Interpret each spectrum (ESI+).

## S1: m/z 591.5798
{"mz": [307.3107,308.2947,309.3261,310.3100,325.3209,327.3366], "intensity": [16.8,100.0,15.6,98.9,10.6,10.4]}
[M+H]+ of C38H74N2O2; a weak lead is N-[2-[[(Z)-octadec-9-enoyl]amino]ethyl]octadecanamide, CCCCCCCCC=CCCCCCCCC(=O)NCCNC(=O)CCCCCCCCCCCCCCCCC or something close to it. Class: Fatty Acyls. RT = 60.5 min.
Ranked candidates for C38H74N2O2 [M+H]+: N-[2-[[(Z)-octadec-9-enoyl]amino]ethyl]octadecanamide, CCCCCCCCC=CCCCCCCCC(=O)NCCNC(=O)CCCCCCCCCCCCCCCCC: 0.64; other: 0.36
Annotated peaks: 327.3366: C20H43N2O+; 325.3209: C20H41N2O+; 310.3100: C20H40NO+; 309.3261: C20H41N2+; 308.2947: C20H38NO+; 307.3107: C20H39N2+

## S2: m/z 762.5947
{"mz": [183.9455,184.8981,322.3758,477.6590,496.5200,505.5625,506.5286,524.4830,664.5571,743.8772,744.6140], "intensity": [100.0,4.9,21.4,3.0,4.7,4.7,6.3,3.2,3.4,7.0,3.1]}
Best ion formula, uncertain: C42H85NO8P+. A better scan would help confirm this. RT = 60.5 min

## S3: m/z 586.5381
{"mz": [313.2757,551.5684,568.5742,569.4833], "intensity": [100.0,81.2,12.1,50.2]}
Best ion formula, uncertain: C35H72NO5+. RT = 60.6 min

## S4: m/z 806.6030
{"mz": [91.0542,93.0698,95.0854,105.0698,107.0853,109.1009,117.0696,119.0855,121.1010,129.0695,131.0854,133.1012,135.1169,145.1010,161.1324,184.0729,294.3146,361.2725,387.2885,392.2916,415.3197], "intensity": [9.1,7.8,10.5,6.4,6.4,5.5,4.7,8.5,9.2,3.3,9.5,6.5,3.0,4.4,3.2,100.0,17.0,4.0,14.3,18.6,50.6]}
Best ion formula, uncertain: C47H85NO7P+. RT = 60.6 min.
Annotated peaks: 415.3197: C27H43O3+; 392.2916: C20H43NO4P+; 387.2885: C25H39O3+; 361.2725: C23H37O3+; 294.3146: C20H40N+; 184.0729: C5H15NO4P+; 145.1010: C11H13+; 133.1012: C10H13+; 131.0854: C10H11+; 121.1010: C9H13+; 119.0855: C9H11+; 117.0696: C9H9+; 109.1009: C8H13+; 107.0853: C8H11+; 105.0698: C8H9+; 95.0854: C7H11+; 93.0698: C7H9+; 91.0542: C7H7+

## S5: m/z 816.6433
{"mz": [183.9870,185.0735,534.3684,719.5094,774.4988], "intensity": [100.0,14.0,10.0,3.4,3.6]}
Best ion formula, uncertain: C46H91NO8P+. A better scan would help confirm this. RT = 60.6 min

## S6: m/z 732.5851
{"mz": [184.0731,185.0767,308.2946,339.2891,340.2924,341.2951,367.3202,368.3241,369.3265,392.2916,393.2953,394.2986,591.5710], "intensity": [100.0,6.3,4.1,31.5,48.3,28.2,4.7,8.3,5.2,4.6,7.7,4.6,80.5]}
Best ion formula, uncertain: C41H83NO7P+. Class: Glycerophospholipids. RT = 60.6 min.
Annotated peaks: 591.5710: C39H75O3+; 392.2916: C20H43NO4P+; 367.3202: C23H43O3+; 339.2891: C21H39O3+; 308.2946: C20H38NO+; 184.0731: C5H15NO4P+

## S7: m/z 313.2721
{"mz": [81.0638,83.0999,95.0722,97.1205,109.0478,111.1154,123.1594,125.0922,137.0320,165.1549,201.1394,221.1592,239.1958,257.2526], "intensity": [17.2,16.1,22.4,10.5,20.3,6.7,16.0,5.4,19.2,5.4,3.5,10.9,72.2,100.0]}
Best ion formula, uncertain: C19H37O3+. A better scan would help confirm this. Some main peaks are unassigned, so the spectrum may be mixed. RT = 60.6 min

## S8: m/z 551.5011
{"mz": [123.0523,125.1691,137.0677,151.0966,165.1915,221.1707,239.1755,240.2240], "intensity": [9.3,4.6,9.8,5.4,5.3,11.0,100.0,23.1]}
Composition C35H67O4+; not identified further. A better scan would help confirm this. RT = 60.7 min

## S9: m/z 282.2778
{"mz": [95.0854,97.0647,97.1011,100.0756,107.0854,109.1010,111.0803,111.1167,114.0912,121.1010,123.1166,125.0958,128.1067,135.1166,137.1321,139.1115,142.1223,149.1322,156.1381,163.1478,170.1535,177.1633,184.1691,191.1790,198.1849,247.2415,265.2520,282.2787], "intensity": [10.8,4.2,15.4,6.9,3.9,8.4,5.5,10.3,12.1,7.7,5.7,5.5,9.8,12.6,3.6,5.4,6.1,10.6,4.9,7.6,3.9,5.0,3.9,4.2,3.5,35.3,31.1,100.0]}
Tentatively the lipid FA 18:1 amide (C18H35NO, [M+H]+). RT = 60.7 min.
Annotated peaks: 282.2787: C18H36NO+ (precursor); 265.2520: C18H33O+ (loss of NH3); 247.2415: C18H31+ (loss of H2O + NH3); 198.1849: C12H24NO+ (loss of C6H12); 184.1691: C11H22NO+ (loss of C7H14); 170.1535: C10H20NO+; 156.1381: C9H18NO+; 149.1322: C11H17+; 142.1223: C8H16NO+; 139.1115: C9H15O+; 137.1321: C10H17+; 135.1166: C10H15+; 128.1067: C7H14NO+; 125.0958: C8H13O+; 123.1166: C9H15+; 121.1010: C9H13+; 114.0912: C6H12NO+; 111.1167: C8H15+; 111.0803: C7H11O+; 109.1010: C8H13+; 107.0854: C8H11+; 100.0756: C5H10NO+; 97.1011: C7H13+; 97.0647: C6H9O+; 95.0854: C7H11+

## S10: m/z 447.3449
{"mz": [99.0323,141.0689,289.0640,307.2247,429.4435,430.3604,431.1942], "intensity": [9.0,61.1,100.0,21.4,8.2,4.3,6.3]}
Best ion formula, uncertain: C28H47O4+. Some main peaks are unassigned, so the spectrum may be mixed. RT = 60.7 min

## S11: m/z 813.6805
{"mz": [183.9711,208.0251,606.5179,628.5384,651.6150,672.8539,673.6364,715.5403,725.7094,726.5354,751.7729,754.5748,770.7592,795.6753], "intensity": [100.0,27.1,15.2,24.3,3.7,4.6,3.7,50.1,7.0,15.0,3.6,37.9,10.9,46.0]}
Best ion formula, uncertain: C47H94N2O6P+. A better scan would help confirm this. Some main peaks are unassigned, so the spectrum may be mixed. RT = 60.7 min

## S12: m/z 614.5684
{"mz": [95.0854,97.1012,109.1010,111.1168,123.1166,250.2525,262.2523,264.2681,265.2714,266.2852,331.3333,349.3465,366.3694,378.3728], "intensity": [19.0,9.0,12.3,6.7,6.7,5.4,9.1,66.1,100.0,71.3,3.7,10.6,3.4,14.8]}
Best ion formula, uncertain: C37H76NO5+. A better scan would help confirm this. RT = 60.8 min.
Annotated peaks: 266.2852: C18H36N+; 264.2681: C18H34N+; 262.2523: C18H32N+; 250.2525: C17H32N+; 123.1166: C9H15+; 111.1168: C8H15+; 109.1010: C8H13+; 97.1012: C7H13+; 95.0854: C7H11+

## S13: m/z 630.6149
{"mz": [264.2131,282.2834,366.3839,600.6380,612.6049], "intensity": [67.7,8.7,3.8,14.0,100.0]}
Best ion formula, uncertain: C42H80NO2+. RT = 60.8 min.
Annotated peaks: 612.6049: C42H78NO+ (loss of H2O)

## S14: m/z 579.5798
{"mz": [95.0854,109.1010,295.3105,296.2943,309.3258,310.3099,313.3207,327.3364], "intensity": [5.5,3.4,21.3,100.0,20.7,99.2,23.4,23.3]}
[M+H]+ of C37H74N2O2; probably N-[2-(heptadecanoylamino)ethyl]octadecanamide, CCCCCCCCCCCCCCCCCC(=O)NCCNC(=O)CCCCCCCCCCCCCCCC or a near isomer. Class: Fatty Acyls. RT = 60.9 min.
Ranked candidates for C37H74N2O2 [M+H]+: N-[2-(heptadecanoylamino)ethyl]octadecanamide, CCCCCCCCCCCCCCCCCC(=O)NCCNC(=O)CCCCCCCCCCCCCCCC: 0.74; other: 0.26
Annotated peaks: 327.3364: C20H43N2O+; 313.3207: C19H41N2O+; 310.3099: C20H40NO+; 309.3258: C20H41N2+; 296.2943: C19H38NO+; 295.3105: C19H39N2+; 95.0854: C7H11+

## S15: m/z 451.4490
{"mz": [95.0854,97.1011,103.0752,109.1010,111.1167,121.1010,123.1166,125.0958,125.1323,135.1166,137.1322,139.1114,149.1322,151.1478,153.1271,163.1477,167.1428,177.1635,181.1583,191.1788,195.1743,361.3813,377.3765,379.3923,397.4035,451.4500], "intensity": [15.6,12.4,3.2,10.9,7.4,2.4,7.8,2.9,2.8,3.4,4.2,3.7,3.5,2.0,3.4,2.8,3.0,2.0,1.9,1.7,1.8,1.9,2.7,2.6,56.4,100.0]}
Best ion formula, uncertain: C30H59O2+. Another ion of the same compound would help confirm this. RT = 60.9 min.
Annotated peaks: 451.4500: C30H59O2+ (precursor); 397.4035: C26H53O2+ (loss of C4H6); 379.3923: C26H51O+ (loss of C4H8O); 377.3765: C26H49O+ (loss of C4H10O); 167.1428: C11H19O+; 163.1477: C12H19+; 153.1271: C10H17O+; 149.1322: C11H17+; 139.1114: C9H15O+; 137.1322: C10H17+; 135.1166: C10H15+; 125.1323: C9H17+; 125.0958: C8H13O+; 123.1166: C9H15+; 121.1010: C9H13+; 111.1167: C8H15+; 109.1010: C8H13+; 103.0752: C5H11O2+; 97.1011: C7H13+; 95.0854: C7H11+

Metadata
Organism or sample type: Mus musculus
Acquired on: LTQ Orbitrap Velos
Strain: C57BL/6J
Time: 4 days
Extract: MPLEx chloroform/methanol, lipid phase
Treatment: wild-type West Nile virus
Material: brain cortex
Method: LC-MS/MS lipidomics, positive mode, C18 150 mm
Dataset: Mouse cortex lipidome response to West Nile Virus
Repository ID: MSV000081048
